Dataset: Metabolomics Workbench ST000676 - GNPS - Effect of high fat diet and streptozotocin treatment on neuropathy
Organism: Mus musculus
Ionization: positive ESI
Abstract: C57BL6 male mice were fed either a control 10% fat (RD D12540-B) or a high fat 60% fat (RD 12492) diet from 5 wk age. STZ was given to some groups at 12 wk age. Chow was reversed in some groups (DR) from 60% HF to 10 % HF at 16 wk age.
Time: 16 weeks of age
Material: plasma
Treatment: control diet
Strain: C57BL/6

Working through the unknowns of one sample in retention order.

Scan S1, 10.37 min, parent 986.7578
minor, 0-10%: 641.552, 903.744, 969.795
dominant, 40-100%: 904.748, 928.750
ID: Tentative composition C61H105KNO6+. Another ion of the same compound would help confirm this. Confidence 0.87.
Peaks: 928.750: C59H103KNO4+ (C2H2O2 lost); 904.748: C57H103KNO4+ (C4H2O2 lost); 641.552: C42H73O4+

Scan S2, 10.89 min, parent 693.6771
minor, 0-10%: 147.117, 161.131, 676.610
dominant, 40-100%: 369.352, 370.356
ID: Formula candidates: C45H89O4+ (score 0.80, explains 91%). Top candidate: [M+H]+ of C45H88O4. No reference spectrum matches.

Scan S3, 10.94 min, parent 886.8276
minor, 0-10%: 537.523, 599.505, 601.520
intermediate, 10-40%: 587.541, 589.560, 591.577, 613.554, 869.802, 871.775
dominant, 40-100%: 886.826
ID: The ion is C57H108NO5+. Another ion of the same compound would help confirm this.

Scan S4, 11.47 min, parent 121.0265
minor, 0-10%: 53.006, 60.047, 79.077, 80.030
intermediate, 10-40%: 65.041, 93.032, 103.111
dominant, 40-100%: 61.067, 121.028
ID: Likely formula C7H4O2 ([M+H]+, ion C7H5O2+).

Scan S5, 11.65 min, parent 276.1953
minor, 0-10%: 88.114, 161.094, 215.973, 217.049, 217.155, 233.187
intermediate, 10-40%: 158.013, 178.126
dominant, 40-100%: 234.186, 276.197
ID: Formula candidates: C17H26NO2+ (score 0.29, explains 32%). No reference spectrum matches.
